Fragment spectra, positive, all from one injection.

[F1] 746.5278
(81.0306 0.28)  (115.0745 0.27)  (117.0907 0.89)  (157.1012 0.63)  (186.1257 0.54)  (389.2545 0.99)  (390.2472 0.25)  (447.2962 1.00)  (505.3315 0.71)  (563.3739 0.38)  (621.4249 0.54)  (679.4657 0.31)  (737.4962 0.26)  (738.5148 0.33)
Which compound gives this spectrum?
Low-mass fragments fit 157.1012 C12H13+, 117.0907 C6H13O2+. RT = 496 s

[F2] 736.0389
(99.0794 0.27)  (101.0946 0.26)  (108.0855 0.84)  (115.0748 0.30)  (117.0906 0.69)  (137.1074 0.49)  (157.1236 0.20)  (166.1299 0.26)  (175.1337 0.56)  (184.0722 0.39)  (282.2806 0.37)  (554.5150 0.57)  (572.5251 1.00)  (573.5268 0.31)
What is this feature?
Low-mass fragments fit 137.1074 C8H13N2+, 117.0906 C6H13O2+, 115.0748 C6H11O2+. RT = 497 s

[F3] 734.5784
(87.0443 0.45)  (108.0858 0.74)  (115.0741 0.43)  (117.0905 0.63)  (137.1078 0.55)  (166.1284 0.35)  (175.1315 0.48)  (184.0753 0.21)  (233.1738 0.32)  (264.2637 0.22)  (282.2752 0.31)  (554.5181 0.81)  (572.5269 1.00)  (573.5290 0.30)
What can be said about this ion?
The ion is C40H80NO10+. A better scan would help confirm this. RT = 497 s

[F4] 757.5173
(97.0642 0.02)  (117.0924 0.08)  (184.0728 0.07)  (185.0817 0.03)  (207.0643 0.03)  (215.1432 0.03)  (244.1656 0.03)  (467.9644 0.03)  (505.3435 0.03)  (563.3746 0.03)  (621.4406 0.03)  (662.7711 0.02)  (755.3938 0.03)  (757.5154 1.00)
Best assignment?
Low-mass fragments fit 97.0642 C6H9O+. RT = 501 s

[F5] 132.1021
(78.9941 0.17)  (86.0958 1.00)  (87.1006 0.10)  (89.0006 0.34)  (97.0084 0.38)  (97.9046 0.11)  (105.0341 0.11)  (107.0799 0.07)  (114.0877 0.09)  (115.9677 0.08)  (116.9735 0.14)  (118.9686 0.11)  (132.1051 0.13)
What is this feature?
The ion is C6H14NO2+. A better scan would help confirm this. Much of the strong signal is not assigned to this ion. RT = 501 s

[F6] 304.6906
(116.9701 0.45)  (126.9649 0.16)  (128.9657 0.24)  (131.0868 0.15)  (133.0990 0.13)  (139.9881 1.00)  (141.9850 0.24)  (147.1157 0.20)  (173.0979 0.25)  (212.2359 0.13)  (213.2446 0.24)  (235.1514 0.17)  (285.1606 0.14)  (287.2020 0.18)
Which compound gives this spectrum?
Not annotated. RT = 501 s

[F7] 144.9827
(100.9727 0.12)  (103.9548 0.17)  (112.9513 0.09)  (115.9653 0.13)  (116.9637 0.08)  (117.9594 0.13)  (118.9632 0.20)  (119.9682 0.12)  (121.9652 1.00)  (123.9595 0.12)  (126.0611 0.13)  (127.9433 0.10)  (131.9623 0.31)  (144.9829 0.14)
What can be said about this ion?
Reads as inorganic or metal-containing ion. RT = 503 s

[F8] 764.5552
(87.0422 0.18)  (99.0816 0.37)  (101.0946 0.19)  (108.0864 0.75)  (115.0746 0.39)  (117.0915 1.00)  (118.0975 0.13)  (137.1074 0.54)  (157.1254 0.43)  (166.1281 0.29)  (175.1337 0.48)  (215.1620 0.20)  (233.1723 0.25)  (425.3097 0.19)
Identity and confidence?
Low-mass fragments fit 137.1074 C8H13N2+, 117.0915 C6H13O2+. RT = 507 s

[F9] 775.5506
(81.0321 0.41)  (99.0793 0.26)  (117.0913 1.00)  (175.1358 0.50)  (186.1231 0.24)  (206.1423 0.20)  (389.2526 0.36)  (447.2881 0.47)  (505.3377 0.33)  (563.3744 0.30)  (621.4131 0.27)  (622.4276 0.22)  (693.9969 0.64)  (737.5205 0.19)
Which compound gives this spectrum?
Low-mass fragments fit 117.0913 C6H13O2+. RT = 508 s

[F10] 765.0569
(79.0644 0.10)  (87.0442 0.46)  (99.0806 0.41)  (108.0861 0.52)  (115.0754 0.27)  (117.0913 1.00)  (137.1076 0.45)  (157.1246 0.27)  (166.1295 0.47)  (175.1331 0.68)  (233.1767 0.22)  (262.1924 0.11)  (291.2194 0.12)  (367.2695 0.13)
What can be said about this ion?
Low-mass fragments fit 137.1076 C8H13N2+, 117.0913 C6H13O2+, 115.0754 C6H11O2+, 99.0806 C6H11O+, 87.0442 C4H7O2+. RT = 508 s

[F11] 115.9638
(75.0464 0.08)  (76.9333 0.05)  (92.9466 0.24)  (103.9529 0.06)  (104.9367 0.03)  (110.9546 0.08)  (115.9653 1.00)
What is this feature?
Reads as inorganic or metal-containing ion. RT = 509 s

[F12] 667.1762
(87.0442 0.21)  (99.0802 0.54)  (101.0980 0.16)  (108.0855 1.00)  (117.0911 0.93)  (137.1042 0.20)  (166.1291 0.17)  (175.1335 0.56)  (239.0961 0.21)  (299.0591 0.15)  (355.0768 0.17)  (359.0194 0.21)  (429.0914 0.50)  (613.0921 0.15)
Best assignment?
Reads as siloxane background ion. A better scan would help confirm this. RT = 511 s

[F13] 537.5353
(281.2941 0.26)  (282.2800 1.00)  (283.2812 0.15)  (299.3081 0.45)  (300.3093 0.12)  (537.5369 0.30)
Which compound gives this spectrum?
Likely formula C34H68N2O2 ([M+H]+, ion C34H69N2O2+). A better scan would help confirm this. RT = 512 s.
Annotated peaks: m/z 537.5369 C34H69N2O2+ precursor | m/z 282.2800 C18H36NO+ | m/z 281.2941 C18H37N2+
Possible structures for C34H68N2O2 [M+H]+ (probability): N-[2-(hexadecanoylamino)ethyl]hexadecanamide, CCCCCCCCCCCCCCCC(=O)NCCNC(=O)CCCCCCCCCCCCCCC 0.22 | 2-hexyl-N-[2-(2-hexyldecanoylamino)ethyl]decanamide, CCCCCCCCC(CCCCCC)C(=O)NCCNC(=O)C(CCCCCC)CCCCCCCC 0.04 | other 0.74

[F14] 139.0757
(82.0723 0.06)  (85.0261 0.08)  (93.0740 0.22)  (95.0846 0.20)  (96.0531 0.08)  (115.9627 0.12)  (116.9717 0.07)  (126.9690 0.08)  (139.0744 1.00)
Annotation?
Ion formula probably C8H11O2+. A better scan would help confirm this. RT = 513 s

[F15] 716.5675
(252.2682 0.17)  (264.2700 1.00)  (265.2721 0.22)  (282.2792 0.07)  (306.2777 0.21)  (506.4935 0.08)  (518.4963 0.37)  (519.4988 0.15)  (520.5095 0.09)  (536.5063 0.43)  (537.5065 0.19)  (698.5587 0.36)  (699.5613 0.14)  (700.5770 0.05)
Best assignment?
The ion is C40H78NO9+. A better scan would help confirm this. RT = 520 s

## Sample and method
Sample origin: Homo sapiens
Mass spectrometer: maXis
Study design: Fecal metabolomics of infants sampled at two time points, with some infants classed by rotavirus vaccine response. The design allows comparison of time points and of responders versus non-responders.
Sample: extract: ethanol extraction; recent antibiotic use: <6 months; material: stool
Dataset: CMI - UVA Fecal Metabolomics 10.11.2018
Tags: CMI, GNPS, Fecal, Metabolomics
Accession: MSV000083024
